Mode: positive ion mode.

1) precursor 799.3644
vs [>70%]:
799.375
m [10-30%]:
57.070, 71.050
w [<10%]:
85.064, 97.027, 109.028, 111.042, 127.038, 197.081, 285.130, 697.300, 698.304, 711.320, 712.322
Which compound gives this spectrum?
Small ions: 57.070 C4H9+. Observed at 2.6 min.

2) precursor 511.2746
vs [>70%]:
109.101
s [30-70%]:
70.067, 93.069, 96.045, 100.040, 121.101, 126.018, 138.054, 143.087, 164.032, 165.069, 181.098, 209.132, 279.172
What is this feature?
Small ions: 126.018 C5H4NO3+, 121.101 C9H13+, 100.040 C4H6NO2+. Observed at 2.4 min.

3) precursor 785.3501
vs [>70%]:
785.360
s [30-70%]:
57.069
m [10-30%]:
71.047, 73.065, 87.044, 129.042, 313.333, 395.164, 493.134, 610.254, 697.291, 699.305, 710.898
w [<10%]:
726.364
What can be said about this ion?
Small ions: 87.044 C4H7O2+, 57.069 C4H9+. Observed at 2.6 min.

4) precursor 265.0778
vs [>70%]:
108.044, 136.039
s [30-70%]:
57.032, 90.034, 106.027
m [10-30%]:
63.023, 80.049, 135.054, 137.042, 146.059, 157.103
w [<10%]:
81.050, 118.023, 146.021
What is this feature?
Candidate ion formulas, none certain: C10H12F3N2O3+ (score 0.25, explains 86%). Small ions: 90.034 C6H4N+, 80.049 C5H6N+, 57.032 C3H5O+. Observed at 2.7 min.

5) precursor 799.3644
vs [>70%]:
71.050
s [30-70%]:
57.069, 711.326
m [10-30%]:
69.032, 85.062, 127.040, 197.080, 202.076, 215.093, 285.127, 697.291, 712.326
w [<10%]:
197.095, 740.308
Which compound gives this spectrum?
Small ions: 71.050 C4H7O+, 57.069 C4H9+. Observed at 2.7 min.

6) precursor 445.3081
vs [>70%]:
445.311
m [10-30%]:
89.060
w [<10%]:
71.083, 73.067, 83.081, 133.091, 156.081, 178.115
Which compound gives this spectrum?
Composition C22H46NaO7+; not identified further. Another ion of the same compound would help confirm this. Observed at 2.4 min.

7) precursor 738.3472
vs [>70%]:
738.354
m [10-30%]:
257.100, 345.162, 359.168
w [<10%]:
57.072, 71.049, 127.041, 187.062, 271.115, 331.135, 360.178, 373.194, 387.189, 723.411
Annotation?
Candidate ion formulas, none certain: C40H52NO12+ (score 0.10, explains 91%); C33H56NO17+ (score 0.09, explains 91%). Observed at 2.4 min.

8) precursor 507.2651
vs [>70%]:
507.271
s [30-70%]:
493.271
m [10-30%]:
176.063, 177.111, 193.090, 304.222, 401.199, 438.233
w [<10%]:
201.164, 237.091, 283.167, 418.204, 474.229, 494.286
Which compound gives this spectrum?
Ion formula probably C29H40NaO6+. This scan alone may not settle the call. Observed at 2.7 min.

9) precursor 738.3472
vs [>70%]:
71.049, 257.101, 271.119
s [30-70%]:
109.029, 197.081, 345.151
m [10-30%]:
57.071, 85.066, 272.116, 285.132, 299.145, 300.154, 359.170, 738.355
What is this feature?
Small ions: 85.066 C5H9O+, 57.071 C4H9+. Observed at 2.4 min.

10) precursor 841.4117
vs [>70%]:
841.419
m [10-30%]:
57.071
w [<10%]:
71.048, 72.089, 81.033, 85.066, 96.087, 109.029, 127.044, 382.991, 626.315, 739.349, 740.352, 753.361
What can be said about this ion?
Small ions: 85.066 C5H9O+, 57.071 C4H9+. Observed at 2.8 min.

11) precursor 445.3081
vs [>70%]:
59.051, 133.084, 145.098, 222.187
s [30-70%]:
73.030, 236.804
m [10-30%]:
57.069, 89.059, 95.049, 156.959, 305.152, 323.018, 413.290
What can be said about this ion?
Composition C22H46NaO7+; not identified further. Another ion of the same compound would help confirm this. Observed at 2.4 min.

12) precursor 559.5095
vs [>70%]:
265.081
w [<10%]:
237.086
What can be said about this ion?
Ion formula probably C34H68N2NaO2+. Another ion of the same compound would help confirm this. Much of the strong signal is not assigned to this ion. Observed at 2.8 min.

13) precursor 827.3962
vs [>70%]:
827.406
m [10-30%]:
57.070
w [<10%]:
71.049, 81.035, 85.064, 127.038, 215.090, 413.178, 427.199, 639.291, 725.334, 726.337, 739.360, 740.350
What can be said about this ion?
Small ions: 81.035 C5H5O+, 57.070 C4H9+. Observed at 2.8 min.

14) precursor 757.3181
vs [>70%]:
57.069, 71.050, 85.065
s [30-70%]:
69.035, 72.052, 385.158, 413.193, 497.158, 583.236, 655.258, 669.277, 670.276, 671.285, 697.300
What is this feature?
Candidate ion formulas, none certain: C43H49O12+ (score 0.11, explains 85%). Precursor loses C2H4O2 to 697.300. Small ions: 57.069 C4H9+. Observed at 2.4 min.

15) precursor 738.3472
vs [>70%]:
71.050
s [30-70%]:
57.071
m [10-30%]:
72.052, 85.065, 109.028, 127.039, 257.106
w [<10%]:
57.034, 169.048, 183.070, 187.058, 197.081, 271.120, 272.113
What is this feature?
Small ions: 71.050 C4H7O+, 57.071 C4H9+, 57.034 C3H5O+. Observed at 2.4 min.

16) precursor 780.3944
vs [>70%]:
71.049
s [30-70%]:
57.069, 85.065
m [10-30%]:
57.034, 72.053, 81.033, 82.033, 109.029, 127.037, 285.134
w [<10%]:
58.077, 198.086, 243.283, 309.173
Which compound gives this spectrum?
Small ions: 57.069 C4H9+, 57.034 C3H5O+. Observed at 2.6 min.

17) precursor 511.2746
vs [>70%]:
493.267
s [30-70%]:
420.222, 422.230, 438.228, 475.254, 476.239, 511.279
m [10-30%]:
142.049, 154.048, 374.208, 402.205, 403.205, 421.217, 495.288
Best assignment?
Candidate ion formulas, none certain: C24H39N4O8+ (score 0.27, explains 96%); C27H40N2NaO6+ (score 0.20, explains 92%). Precursor loses H2O to 493.267, H2O + NH3 to 476.239, 2 H2O to 475.254. Observed at 2.2 min.

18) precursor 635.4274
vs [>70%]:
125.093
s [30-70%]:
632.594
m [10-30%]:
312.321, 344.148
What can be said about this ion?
Ion formula probably C31H64NaO11+. Another ion of the same compound would help confirm this. Observed at 2.5 min.

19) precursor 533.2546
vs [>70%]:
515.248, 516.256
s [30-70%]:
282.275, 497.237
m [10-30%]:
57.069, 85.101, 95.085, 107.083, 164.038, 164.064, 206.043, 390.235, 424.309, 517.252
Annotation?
Fragment formulas: 515.248 C32H36ClN2O2+, 497.237 C32H34ClN2O+. [M+H]+ of C32H37ClN2O3; best candidate, uncertain: CC(C)(O)c1ccc2c(c1)C(=CCCN1CCC(O)(c3ccc(Cl)cc3)C(C)(C)C1)c1cccnc1CO2. Observed at 2.8 min.
Structure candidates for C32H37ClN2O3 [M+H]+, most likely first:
- CC(C)(O)c1ccc2c(c1)C(=CCCN1CCC(O)(c3ccc(Cl)cc3)C(C)(C)C1)c1cccnc1CO2 67%
- none of these 33%

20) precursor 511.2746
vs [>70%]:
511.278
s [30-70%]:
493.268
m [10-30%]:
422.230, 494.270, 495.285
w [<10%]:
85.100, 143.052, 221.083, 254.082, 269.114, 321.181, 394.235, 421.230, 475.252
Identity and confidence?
Precursor loses H2O to 493.268, 2 H2O to 475.252. Small ions: 85.100 C6H13+. Observed at 2.8 min.

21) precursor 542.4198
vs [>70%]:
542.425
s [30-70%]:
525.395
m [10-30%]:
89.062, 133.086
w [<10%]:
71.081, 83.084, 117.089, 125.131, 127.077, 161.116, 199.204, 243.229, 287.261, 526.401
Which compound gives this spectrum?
Ion C27H60NO9+, likely [M+NH4]+ of C27H56O9; structure open. This scan alone may not settle the call. Observed at 2.5 min.
Structure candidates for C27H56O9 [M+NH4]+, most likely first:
- CCCCCCCCCCCOCCOCCOCCOCCOCCOCCOCCOCCO 31%
- CCCCCCCCCCCCOCOCCOCCOCCOCCOCCOCCOCCO 12%
- none of these 57%

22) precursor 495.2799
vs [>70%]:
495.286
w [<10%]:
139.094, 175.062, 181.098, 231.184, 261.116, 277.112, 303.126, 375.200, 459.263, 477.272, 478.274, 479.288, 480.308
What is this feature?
Candidate ion formulas, none certain: C24H39N4O7+ (score 0.48, explains 88%). Precursor loses H2O to 477.272, 2 H2O to 459.263. Observed at 2.3 min.

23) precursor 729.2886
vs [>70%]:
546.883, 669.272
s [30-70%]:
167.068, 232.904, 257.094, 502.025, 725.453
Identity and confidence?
Composition C32H50NaO17+; not identified further. Another ion of the same compound would help confirm this. Observed at 2.3 min.

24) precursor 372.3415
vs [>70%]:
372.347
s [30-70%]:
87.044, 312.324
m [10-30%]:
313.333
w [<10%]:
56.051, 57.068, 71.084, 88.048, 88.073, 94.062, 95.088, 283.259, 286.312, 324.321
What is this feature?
Fragments: 312.324 C20H42NO+, 87.044 C4H7O2+. Ion formula probably C22H46NO3+. Observed at 2.7 min.

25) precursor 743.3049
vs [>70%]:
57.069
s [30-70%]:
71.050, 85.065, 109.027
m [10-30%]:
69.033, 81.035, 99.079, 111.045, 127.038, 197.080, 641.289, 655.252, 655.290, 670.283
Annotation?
Candidate ion formulas, none certain: C42H47O12+ (score 0.31, explains 86%). Small ions: 111.045 C6H7O2+, 81.035 C5H5O+, 57.069 C4H9+. Observed at 2.4 min.

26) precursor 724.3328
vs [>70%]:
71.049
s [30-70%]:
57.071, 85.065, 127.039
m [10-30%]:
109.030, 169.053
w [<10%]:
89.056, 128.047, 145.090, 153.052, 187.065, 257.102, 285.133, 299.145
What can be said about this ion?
Assigned ions: 127.039 C6H7O3+, 71.049 C4H7O+, 57.071 C4H9+. Ion C32H54NO17+, likely [M+NH4]+ of C32H50O17; structure open. Observed at 2.3 min.

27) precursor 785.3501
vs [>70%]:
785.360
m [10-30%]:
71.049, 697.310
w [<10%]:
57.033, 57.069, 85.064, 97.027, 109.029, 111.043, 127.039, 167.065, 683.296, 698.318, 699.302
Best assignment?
Small ions: 57.069 C4H9+, 57.033 C3H5O+. Observed at 2.6 min.

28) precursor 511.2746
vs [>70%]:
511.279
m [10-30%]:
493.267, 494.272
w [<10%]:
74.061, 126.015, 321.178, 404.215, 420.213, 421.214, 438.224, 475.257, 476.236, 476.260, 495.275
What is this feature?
Candidate ion formulas, none certain: C24H39N4O8+ (score 0.13, explains 95%). Precursor loses H2O to 493.267, 2 H2O to 475.257, C3H9NO2 to 420.213. Small ions: 74.061 C3H8NO+. Observed at 2.4 min.

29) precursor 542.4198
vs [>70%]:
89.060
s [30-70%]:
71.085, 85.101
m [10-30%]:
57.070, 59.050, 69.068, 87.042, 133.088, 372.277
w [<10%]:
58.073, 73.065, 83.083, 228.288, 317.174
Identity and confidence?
Fragment formulas: 89.060 C4H9O2+, 71.085 C5H11+. [M+NH4]+ of C27H56O9; a weak lead is CCCCCCCCCCCOCCOCCOCCOCCOCCOCCOCCOCCO or something close to it. Likely class: Organooxygen compounds. Observed at 2.5 min.
Structure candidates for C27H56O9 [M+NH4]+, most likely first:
- CCCCCCCCCCCOCCOCCOCCOCCOCCOCCOCCOCCO 57%
- none of these 43%

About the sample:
Species: Antarctic bacteria
Acquired on: Agilent QTOF
Study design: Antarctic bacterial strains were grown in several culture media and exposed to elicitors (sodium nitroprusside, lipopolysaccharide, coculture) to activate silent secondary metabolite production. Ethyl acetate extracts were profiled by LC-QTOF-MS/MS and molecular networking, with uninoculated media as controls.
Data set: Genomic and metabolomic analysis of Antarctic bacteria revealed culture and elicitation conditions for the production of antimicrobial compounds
